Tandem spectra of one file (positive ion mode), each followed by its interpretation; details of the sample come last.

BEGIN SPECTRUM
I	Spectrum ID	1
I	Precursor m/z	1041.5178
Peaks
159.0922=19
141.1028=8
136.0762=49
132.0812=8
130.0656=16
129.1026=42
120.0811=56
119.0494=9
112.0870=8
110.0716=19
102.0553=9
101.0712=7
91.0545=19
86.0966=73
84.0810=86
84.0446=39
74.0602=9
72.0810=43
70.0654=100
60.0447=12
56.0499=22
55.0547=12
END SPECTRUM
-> Small ions: 159.0922 C10H11N2+, 132.0812 C9H10N+, 130.0656 C9H8N+, 120.0811 C8H10N+, 102.0553 C4H8NO2+, 101.0712 C4H9N2O+, 91.0545 C7H7+, 86.0966 C5H12N+, 84.0810 C5H10N+, 84.0446 C4H6NO+, 74.0602 C3H8NO+, 72.0810 C4H10N+, 70.0654 C4H8N+, 60.0447 C2H6NO+, 56.0499 C3H6N+, 55.0547 C4H7+. Possible markers: 159.0922 (tryptophan immonium), 130.0656 (indole methylene), 120.0811 (phenylalanine immonium). Formula: undetermined. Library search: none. Eluted at 299 s.

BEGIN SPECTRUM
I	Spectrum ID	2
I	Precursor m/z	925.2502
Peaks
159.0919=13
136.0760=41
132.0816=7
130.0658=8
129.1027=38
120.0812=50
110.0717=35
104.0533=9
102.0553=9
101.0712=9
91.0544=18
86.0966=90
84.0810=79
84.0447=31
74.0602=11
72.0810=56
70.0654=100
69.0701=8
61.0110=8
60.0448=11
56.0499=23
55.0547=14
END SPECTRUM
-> Small ions: 159.0919 C10H11N2+, 132.0816 C9H10N+, 130.0658 C9H8N+, 120.0812 C8H10N+, 102.0553 C4H8NO2+, 101.0712 C4H9N2O+, 91.0544 C7H7+, 86.0966 C5H12N+, 84.0810 C5H10N+, 84.0447 C4H6NO+, 74.0602 C3H8NO+, 72.0810 C4H10N+, 70.0654 C4H8N+, 69.0701 C5H9+, 60.0448 C2H6NO+, 56.0499 C3H6N+, 55.0547 C4H7+. Possible markers: 120.0812 (phenylalanine immonium), 91.0544 (benzyl or tropylium), 86.0966 (leucine or isoleucine immonium). Formula: undetermined. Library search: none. Eluted at 300 s.

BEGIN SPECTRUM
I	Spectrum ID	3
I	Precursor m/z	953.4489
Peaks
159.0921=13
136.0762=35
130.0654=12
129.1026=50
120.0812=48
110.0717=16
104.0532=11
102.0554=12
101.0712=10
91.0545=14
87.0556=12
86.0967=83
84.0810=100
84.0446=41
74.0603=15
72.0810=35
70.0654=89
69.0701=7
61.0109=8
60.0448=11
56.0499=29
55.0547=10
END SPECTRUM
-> Small ions: 159.0921 C10H11N2+, 130.0654 C9H8N+, 120.0812 C8H10N+, 102.0554 C4H8NO2+, 101.0712 C4H9N2O+, 91.0545 C7H7+, 87.0556 C3H7N2O+, 86.0967 C5H12N+, 84.0810 C5H10N+, 84.0446 C4H6NO+, 74.0603 C3H8NO+, 72.0810 C4H10N+, 70.0654 C4H8N+, 69.0701 C5H9+, 60.0448 C2H6NO+, 56.0499 C3H6N+, 55.0547 C4H7+. Possible markers: 120.0812 (phenylalanine immonium), 86.0967 (leucine or isoleucine immonium), 84.0810 (lysine or pipecolate immonium). Formula: undetermined. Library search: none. Eluted at 301 s.

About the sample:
Species: Mus musculus
Acquired on: Q Exactive
Sample: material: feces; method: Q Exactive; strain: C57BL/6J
Project: Hyperglycemic Gut Antibiotic Resilience
MassIVE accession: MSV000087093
